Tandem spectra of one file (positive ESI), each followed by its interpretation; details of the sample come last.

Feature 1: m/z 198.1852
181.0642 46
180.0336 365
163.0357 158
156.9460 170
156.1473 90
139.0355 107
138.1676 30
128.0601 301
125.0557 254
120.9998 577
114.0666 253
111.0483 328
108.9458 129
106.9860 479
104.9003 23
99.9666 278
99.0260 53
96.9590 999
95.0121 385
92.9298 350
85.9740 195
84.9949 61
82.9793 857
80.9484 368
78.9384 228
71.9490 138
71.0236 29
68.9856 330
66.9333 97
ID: Tentative composition C12H24NO+. Much of the strong signal is not assigned to this ion. Elutes at 41.9 min. CE 35.

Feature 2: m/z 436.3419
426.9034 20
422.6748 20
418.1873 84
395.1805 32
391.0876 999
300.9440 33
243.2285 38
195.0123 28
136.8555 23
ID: Tentative composition C26H46NO4+. Much of the strong signal is not assigned to this ion. Elutes at 42.2 min. CE 35.

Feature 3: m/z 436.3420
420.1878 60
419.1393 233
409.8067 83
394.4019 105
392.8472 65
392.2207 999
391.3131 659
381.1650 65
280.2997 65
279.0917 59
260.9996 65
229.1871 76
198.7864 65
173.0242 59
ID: Tentative composition C26H46NO4+. Much of the strong signal is not assigned to this ion. Elutes at 42.0 min. CE 35.

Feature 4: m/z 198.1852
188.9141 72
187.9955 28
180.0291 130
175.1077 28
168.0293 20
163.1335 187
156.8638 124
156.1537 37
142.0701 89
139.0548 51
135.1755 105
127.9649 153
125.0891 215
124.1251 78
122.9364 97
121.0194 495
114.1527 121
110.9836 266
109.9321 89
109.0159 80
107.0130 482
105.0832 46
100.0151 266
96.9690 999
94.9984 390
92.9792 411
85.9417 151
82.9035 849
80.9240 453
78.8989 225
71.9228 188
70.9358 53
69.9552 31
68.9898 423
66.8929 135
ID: Tentative composition C12H24NO+. Much of the strong signal is not assigned to this ion. Elutes at 42.4 min. CE 35.

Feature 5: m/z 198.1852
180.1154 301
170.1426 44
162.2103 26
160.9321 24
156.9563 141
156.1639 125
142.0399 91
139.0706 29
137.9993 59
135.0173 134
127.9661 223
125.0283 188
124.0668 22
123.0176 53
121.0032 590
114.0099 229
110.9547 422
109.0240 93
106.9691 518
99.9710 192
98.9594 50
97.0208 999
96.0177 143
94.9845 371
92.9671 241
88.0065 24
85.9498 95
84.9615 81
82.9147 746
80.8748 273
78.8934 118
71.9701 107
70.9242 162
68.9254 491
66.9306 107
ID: Tentative composition C12H24NO+. Much of the strong signal is not assigned to this ion. Elutes at 41.9 min. CE 35.

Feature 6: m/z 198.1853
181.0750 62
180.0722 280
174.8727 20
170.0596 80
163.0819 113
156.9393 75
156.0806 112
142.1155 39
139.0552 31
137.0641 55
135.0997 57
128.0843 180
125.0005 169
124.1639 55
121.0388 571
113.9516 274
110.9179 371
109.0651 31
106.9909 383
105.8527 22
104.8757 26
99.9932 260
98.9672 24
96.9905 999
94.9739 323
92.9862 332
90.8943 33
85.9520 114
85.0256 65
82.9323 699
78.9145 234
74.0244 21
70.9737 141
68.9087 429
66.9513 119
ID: Tentative composition C12H24NO+. Much of the strong signal is not assigned to this ion. Elutes at 43.0 min. CE 35.

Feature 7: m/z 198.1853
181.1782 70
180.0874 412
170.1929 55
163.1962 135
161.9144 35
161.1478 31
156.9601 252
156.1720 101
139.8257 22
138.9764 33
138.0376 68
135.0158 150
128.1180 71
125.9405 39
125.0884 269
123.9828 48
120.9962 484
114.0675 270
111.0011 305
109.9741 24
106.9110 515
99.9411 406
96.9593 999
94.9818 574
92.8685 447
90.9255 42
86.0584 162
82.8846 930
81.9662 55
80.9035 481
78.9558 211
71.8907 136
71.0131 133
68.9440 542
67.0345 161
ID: Tentative composition C12H24NO+. Much of the strong signal is not assigned to this ion. Elutes at 42.9 min. CE 35.

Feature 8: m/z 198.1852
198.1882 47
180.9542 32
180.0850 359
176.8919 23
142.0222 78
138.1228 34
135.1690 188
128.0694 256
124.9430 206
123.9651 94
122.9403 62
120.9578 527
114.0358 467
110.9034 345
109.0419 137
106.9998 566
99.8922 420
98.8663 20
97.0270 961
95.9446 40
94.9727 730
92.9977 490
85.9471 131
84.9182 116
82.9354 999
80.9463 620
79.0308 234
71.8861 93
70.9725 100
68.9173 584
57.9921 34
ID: Tentative composition C12H24NO+. Much of the strong signal is not assigned to this ion. Elutes at 42.5 min. CE 35.

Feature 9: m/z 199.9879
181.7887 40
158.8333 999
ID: Reads as inorganic or metal-containing ion. Elutes at 43.2 min. CE 35.

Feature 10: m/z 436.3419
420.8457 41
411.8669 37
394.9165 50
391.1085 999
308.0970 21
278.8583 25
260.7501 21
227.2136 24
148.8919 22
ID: Tentative composition C26H46NO4+. Much of the strong signal is not assigned to this ion. Elutes at 43.2 min. CE 35.

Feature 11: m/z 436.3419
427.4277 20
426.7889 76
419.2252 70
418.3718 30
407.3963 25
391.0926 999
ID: Tentative composition C26H46NO4+. Much of the strong signal is not assigned to this ion. Elutes at 43.3 min. CE 35.

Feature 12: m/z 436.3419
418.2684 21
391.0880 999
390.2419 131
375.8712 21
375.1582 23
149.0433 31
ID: Tentative composition C26H46NO4+. Much of the strong signal is not assigned to this ion. Elutes at 41.8 min. CE 35.

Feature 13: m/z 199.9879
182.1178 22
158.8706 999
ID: Reads as inorganic or metal-containing ion. Elutes at 42.2 min. CE 35.

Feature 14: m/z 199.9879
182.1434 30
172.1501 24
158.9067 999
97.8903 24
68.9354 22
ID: Reads as inorganic or metal-containing ion. Elutes at 42.1 min. CE 35.

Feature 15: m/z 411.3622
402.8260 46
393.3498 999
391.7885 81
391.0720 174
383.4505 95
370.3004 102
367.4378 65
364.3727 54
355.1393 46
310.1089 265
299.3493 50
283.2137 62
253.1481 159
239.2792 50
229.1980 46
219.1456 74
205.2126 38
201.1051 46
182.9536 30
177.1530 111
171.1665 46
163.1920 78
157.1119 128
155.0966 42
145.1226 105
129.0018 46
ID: Tentative composition C29H47O+. Elutes at 42.1 min. CE 35.

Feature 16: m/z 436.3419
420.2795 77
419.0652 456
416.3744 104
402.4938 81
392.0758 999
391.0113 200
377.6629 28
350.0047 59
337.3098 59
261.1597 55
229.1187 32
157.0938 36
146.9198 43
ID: Tentative composition C26H46NO4+. Much of the strong signal is not assigned to this ion. Elutes at 41.8 min. CE 35.

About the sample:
Mass spectrometer: LTQ-FT (Thermo Fisher Scientific)
Run details: blank or medium control
Title: LC-MS analysis of parsley
